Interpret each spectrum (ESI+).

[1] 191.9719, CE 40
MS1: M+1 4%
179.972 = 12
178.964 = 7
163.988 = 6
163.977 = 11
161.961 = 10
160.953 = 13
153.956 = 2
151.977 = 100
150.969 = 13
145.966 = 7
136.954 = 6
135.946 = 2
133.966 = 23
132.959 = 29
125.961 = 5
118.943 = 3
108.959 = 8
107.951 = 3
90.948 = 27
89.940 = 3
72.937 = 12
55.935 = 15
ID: Reads as inorganic or metal-containing ion. (p = 0.80). Observed at 49 s.

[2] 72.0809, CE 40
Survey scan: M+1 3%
72.081 = 83 = C4H10N+ precursor
57.058 = 42
56.050 = 8 = C3H6N+ loss of CH4
55.055 = 100 = C4H7+ loss of NH3
55.018 = 1
53.039 = 5
ID: Ion C4H10N+, likely [M+H]+ of C4H9N; structure open. (p = 0.92). Observed at 50 s.
Structure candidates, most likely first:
Pyrrolidine, C1CCNC1 as [M+H]+ (42%)
1-amino-2-methylpropan-2-ol, CC(C)(O)CN as [M+H-H2O]+ (5%)
none of these (53%)

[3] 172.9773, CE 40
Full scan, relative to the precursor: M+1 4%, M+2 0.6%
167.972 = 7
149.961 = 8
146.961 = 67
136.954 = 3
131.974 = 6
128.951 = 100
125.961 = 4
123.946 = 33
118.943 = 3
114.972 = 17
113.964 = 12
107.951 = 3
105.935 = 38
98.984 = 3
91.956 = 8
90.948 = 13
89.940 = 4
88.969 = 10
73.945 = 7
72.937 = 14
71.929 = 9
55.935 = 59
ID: Reads as inorganic or metal-containing ion. (p = 0.80). Observed at 50 s.

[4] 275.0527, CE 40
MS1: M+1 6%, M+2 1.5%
275.053 = 11 = C7H16O9P+ precursor
113.000 = 100 = CH6O4P+
109.029 = 5 = C6H5O2+
85.029 = 1
81.034 = 6 = C5H5O+
ID: [M+H]+ of C7H15O9P; best candidate, uncertain: COP(=O)(O)OC1C(O)C(O)C(O)C(O)C1O. (p = 0.66). Observed at 53 s.
Structure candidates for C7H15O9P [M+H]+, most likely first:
COP(=O)(O)OC1C(O)C(O)C(O)C(O)C1O (66%)
none of these (34%)

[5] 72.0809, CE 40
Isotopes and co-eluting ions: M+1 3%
72.081 = 79 = C4H10N+ precursor
57.058 = 37
56.050 = 9 = C3H6N+ loss of CH4
55.055 = 100 = C4H7+ loss of NH3
55.018 = 2
53.039 = 5
ID: Ion C4H10N+, likely [M+H]+ of C4H9N; structure open. (p = 0.92). Observed at 53 s.
Structure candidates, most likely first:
Pyrrolidine, C1CCNC1 as [M+H]+ (42%)
1-amino-2-methylpropan-2-ol, CC(C)(O)CN as [M+H-H2O]+ (5%)
none of these (53%)

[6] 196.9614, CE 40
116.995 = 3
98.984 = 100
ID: Reads as inorganic or metal-containing ion. This scan alone may not settle the call. (p = 0.78). Observed at 53 s.

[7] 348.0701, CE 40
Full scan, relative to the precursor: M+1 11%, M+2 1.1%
348.070 = 10 = C10H15N5O7P+ precursor
285.894 = 6
267.883 = 9
136.062 = 100 = C5H6N5+
97.029 = 6 = C5H5O2+
ID: Ion C10H15N5O7P+, likely [M+H]+ of C10H14N5O7P; structure open. (p = 0.77). Observed at 56 s.
Structure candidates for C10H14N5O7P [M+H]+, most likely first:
adenosine 5'-monophosphate, Nc1ncnc2c1ncn2C1OC(COP(=O)(O)O)C(O)C1O (44%)
2'-Adenylic acid, Nc1ncnc2c1ncn2C1OC(CO)C(O)C1OP(=O)(O)O (10%)
Alpha-adenosine monophosphate, Nc1ncnc2ncn(C3OC(COP(=O)(O)O)C(O)C3O)c12 (3%)
none of these (43%)

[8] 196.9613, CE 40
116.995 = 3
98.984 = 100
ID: Reads as inorganic or metal-containing ion. This scan alone may not settle the call. (p = 0.78). Observed at 57 s.

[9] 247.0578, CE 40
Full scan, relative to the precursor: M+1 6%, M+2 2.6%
247.058 = 7 = C6H16O8P+ precursor
218.937 = 1
192.921 = 1
173.021 = 39 = C3H10O6P+ loss of C3H6O2
155.011 = 2
116.995 = 3
98.984 = 100 = H4O4P+
75.044 = 3
57.034 = 1
ID: [M+H]+ of C6H15O8P, probably glycero-3-phospho-(1'-glycerol), O=P(O)(OCC(O)CO)OCC(O)CO. (p = 0.72). Observed at 57 s.
Structure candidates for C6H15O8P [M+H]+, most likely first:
glycero-3-phospho-(1'-glycerol), O=P(O)(OCC(O)CO)OCC(O)CO (72%)
O=P(O)(OCC(O)CO)OC(CO)CO (4%)
none of these (24%)

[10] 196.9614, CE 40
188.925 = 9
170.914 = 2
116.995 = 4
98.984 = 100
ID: Reads as inorganic or metal-containing ion. This scan alone may not settle the call. (p = 0.78). Observed at 60 s.

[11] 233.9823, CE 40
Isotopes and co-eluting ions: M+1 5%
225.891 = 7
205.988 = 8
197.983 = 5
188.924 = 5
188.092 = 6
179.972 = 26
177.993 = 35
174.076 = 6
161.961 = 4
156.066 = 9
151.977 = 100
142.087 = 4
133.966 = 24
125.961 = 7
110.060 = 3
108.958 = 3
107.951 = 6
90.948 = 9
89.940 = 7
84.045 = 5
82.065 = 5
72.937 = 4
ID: Probably not a sample metabolite as such: iron adduct ion, FeC6H10O6+. (p = 0.85). Observed at 62 s.

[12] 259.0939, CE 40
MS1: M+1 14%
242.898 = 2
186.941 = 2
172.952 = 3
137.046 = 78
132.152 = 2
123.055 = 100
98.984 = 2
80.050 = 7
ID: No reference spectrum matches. Formula: undetermined. Observed at 62 s.

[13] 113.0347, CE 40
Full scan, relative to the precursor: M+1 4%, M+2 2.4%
113.035 = 100 = C4H5N2O2+ precursor
96.008 = 31 = C4H2NO2+ loss of NH3
95.024 = 4 = C4H3N2O+ loss of H2O
70.029 = 45 = C3H4NO+ loss of HNCO
68.013 = 1
ID: [M+H]+ of C4H4N2O2, probably Uracil, O=c1cc[nH]c(=O)[nH]1. (p = 0.81). Observed at 69 s.
Structure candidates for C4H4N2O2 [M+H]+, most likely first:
Uracil, O=c1cc[nH]c(=O)[nH]1 (81%)
none of these (19%)

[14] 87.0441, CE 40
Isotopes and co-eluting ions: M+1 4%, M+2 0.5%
87.044 = 100 = C4H7O2+ precursor
70.074 = 1
69.070 = 1
69.034 = 1 = C4H5O+ loss of H2O
59.049 = 1 = C3H7O+ loss of CO
ID: Ion C4H7O2+, likely [M+H]+ of C4H6O2; structure open. (p = 0.82). Observed at 71 s.
Structure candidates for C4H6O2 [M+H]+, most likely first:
CC(=O)C(C)=O (50%)
gamma-Butyrolactone, O=C1CCCO1 (7%)
3,3-dimethyloxiran-2-one, CC1(C)OC1=O (6%)
Methacrylic acid, C=C(C)C(=O)O (5%)
Vinyl acetate, C=COC(C)=O (5%)
none of these (27%)

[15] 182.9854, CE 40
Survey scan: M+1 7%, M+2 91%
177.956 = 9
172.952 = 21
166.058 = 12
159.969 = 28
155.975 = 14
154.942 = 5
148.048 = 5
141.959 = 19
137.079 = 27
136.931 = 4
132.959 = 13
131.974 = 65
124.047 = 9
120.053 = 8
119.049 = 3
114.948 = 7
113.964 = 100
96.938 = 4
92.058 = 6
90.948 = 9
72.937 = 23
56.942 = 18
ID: Reads as inorganic or metal-containing ion. (p = 0.80). Observed at 75 s.

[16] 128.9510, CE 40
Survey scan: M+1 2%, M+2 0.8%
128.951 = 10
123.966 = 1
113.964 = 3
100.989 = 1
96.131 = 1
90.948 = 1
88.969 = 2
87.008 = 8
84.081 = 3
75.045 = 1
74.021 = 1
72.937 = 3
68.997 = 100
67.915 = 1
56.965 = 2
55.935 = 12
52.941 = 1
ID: Reads as inorganic or metal-containing ion. This scan alone may not settle the call. (p = 0.78). Observed at 78 s.

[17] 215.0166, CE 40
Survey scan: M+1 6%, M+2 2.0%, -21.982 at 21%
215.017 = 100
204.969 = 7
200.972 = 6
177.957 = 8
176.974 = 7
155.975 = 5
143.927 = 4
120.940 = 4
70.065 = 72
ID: Reads as inorganic or metal-containing ion. (p = 0.65). Observed at 79 s.

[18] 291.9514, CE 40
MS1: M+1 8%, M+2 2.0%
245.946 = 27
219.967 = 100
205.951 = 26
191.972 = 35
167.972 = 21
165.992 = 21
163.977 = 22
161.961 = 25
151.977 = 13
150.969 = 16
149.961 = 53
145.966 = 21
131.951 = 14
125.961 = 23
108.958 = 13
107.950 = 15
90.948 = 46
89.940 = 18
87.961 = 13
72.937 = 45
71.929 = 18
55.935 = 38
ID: Reads as inorganic or metal-containing ion. (p = 0.80). Observed at 80 s.

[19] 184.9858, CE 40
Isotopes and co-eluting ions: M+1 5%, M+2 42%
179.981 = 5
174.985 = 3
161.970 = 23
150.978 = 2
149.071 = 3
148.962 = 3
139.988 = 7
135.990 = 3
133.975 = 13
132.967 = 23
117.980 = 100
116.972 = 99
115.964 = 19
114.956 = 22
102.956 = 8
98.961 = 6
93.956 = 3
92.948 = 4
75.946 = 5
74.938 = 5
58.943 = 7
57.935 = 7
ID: Reads as inorganic or metal-containing ion. (p = 0.80). Observed at 82 s.

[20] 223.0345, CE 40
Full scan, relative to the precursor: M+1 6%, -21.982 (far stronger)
223.034 = 100 = C5H13NaO6P+ precursor
197.103 = 2
176.993 = 4 = C3H7NaO5P+ loss of C2H6O
140.954 = 2
117.004 = 2
115.037 = 13 = C3H8NaO3+
112.058 = 2
67.956 = 2
ID: [M+Na]+ of C5H13O6P; best candidate, uncertain: 2,3-dihydroxypropyl ethyl hydrogen phosphate, CCOP(=O)(O)OCC(O)CO. (p = 0.53). Observed at 83 s.
Structure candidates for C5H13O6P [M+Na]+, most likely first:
2,3-dihydroxypropyl ethyl hydrogen phosphate, CCOP(=O)(O)OCC(O)CO (53%)
none of these (47%)

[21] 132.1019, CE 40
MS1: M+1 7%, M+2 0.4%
132.102 = 2 = C6H14NO2+ precursor
86.096 = 100 = C5H12N+ loss of CH2O2
69.070 = 4 = C5H9+ loss of CH5NO2
55.935 = 1
ID: [M+H]+ of C6H13NO2; a weak lead is Isoleucine, CCC(C)C(N)C(=O)O or something close to it. (p = 0.53). Observed at 85 s.
Structure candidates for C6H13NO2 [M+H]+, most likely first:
Isoleucine, CCC(C)C(N)C(=O)O (53%)
Leucine, CC(C)CC(N)C(=O)O (9%)
Norleucine, CCCCC(N)C(=O)O (3%)
none of these (35%)

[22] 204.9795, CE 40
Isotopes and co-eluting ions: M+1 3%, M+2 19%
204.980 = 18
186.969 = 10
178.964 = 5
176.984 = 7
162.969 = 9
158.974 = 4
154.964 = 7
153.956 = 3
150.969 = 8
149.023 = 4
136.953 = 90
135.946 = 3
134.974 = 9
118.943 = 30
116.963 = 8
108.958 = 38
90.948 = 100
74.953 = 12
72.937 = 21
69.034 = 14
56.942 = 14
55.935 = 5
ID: Reads as inorganic or metal-containing ion. (p = 0.80). Observed at 86 s.

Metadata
Sample origin: Mus musculus
Instrument: Thermo Q Exactive HF hybrid Orbitrap
Time: 2 days
Material: brown adipose tissue
Method: positive mode, BEH C18
Treatment: cold exposure 4 C
Genotype: wild type
Dataset: Paracrine stimulation of brown adipose tissue vascularization by adipocyte O-GlcNAc signaling
Accession: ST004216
